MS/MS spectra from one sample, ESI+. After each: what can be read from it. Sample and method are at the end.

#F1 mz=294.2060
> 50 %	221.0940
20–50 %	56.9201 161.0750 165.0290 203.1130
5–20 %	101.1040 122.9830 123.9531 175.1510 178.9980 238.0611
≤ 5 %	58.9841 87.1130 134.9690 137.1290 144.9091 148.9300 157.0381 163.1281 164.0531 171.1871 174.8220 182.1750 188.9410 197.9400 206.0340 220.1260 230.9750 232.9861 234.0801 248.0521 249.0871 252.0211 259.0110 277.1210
Ion formula C17H28NO3+; adduct and structure open. This scan alone may not settle the call. Much of the strong signal is not assigned to this ion. RT = 36.8 min

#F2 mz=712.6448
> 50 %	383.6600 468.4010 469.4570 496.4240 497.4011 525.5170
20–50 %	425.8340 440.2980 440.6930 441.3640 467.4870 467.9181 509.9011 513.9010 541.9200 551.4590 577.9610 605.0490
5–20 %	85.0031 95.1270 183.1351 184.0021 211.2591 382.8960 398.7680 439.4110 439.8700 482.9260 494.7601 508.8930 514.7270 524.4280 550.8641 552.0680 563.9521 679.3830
Tentative composition C43H86NO6+. This scan alone may not settle the call. Much of the strong signal is not assigned to this ion. RT = 36.8 min

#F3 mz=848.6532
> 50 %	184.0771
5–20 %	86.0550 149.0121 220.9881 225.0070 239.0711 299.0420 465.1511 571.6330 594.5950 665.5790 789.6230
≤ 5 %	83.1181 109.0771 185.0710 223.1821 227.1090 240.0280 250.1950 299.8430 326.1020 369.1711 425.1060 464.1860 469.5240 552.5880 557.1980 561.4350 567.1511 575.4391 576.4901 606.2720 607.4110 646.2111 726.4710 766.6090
Tentative composition C50H91NO7P+. RT = 36.9 min

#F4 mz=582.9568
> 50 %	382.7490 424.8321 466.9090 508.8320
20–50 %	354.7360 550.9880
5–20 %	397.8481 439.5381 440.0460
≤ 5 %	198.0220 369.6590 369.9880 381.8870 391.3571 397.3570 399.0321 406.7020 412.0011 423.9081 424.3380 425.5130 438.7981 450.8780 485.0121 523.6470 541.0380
Likely inorganic or metal-containing ion. (p = 0.65). RT = 36.8 min

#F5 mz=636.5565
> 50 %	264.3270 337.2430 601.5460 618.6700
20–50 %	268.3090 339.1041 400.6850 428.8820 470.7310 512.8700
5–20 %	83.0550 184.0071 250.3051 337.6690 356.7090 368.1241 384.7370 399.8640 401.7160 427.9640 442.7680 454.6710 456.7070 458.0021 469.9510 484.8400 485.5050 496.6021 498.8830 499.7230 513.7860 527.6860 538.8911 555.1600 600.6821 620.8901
Tentative composition C39H74NO5+. This scan alone may not settle the call. Much of the strong signal is not assigned to this ion. RT = 36.9 min

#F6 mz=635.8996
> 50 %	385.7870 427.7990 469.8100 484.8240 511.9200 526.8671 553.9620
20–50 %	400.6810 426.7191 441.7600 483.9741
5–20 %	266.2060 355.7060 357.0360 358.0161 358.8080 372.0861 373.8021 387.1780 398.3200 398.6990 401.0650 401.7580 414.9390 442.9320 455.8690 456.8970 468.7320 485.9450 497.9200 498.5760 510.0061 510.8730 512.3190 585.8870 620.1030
Likely inorganic or metal-containing ion. (p = 0.65). RT = 36.8 min

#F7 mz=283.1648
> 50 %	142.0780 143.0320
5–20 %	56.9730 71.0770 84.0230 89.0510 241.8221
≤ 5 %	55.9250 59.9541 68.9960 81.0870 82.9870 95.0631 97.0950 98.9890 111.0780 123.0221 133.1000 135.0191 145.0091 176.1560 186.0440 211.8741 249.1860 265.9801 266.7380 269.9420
Tentative composition C14H23N2O4+. This scan alone may not settle the call. Much of the strong signal is not assigned to this ion. RT = 36.8 min

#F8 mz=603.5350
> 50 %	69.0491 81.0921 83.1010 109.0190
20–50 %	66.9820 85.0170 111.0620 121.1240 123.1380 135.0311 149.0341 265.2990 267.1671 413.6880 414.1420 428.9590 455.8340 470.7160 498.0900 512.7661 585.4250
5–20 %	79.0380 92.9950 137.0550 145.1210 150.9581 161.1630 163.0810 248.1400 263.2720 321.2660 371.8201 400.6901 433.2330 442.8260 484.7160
Tentative composition C39H71O4+. This scan alone may not settle the call. RT = 36.9 min

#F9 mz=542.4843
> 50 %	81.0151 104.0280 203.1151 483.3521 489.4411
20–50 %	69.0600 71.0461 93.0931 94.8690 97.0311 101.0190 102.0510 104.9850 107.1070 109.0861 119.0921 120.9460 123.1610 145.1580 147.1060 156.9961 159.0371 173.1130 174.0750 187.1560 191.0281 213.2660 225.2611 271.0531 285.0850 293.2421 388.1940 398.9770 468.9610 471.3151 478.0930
Unknown. RT = 36.8 min

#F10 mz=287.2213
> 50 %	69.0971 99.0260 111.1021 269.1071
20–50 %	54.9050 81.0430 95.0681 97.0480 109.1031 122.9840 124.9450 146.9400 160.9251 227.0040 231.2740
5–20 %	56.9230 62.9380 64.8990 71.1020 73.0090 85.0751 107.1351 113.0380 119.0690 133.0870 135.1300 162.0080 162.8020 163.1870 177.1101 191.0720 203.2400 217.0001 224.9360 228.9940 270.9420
Tentative composition C16H31O4+. This scan alone may not settle the call. Much of the strong signal is not assigned to this ion. RT = 36.8 min

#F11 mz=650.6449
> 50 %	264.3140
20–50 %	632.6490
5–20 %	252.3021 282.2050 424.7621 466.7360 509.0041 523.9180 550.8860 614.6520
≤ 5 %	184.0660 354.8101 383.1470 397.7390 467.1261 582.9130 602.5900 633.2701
Ion formula C42H84NO3+; adduct and structure open. This scan alone may not settle the call. Much of the strong signal is not assigned to this ion. RT = 36.8 min

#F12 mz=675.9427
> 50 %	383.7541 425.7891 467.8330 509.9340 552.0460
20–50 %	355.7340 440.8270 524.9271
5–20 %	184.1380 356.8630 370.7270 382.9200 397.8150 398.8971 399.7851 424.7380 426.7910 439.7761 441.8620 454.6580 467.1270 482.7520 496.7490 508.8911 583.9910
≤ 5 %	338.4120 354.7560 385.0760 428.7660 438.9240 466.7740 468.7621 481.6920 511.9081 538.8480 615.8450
Likely inorganic or metal-containing ion. (p = 0.65). RT = 36.8 min

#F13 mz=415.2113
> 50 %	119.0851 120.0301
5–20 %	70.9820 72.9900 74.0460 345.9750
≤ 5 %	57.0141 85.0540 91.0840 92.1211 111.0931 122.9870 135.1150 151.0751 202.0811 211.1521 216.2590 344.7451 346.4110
Tentative composition C24H31O6+. (p = 0.66). RT = 36.8 min.
Fragment ions: 119.0851 C9H11+
Structure candidates, most likely first: Schizandrin, COc1cc2c(c(OC)c1OC)-c1c(cc(OC)c(OC)c1OC)CC(C)(O)C(C)C2 as [M+H-H2O]+: 0.20 | Dimethyldibenzylidene sorbitol, Cc1ccc(C2OC3COC(c4ccc(C)c(C)c4)OC3C(C(O)CO)O2)cc1C as [M+H]+: 0.04 | something else: 0.76

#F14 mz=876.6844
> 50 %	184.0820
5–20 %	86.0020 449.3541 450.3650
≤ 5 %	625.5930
Tentative composition C52H95NO7P+. This scan alone may not settle the call. RT = 36.8 min

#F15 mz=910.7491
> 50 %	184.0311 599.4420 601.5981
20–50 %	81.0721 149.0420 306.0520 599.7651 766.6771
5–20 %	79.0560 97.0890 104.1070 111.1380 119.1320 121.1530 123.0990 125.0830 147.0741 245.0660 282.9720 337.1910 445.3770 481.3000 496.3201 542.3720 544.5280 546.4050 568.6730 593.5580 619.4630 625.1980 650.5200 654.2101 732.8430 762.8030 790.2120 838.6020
Tentative composition C57H100NO7+. This ion alone may not settle the call. RT = 36.8 min

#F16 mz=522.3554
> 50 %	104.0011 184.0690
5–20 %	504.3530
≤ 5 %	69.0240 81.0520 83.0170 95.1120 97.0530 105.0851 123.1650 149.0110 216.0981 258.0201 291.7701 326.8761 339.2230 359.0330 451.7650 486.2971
Tentative composition C26H53NO7P+. RT = 36.8 min

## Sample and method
Species: Homo sapiens
Mass spectrometer: Orbitrap Eclipse
Preparation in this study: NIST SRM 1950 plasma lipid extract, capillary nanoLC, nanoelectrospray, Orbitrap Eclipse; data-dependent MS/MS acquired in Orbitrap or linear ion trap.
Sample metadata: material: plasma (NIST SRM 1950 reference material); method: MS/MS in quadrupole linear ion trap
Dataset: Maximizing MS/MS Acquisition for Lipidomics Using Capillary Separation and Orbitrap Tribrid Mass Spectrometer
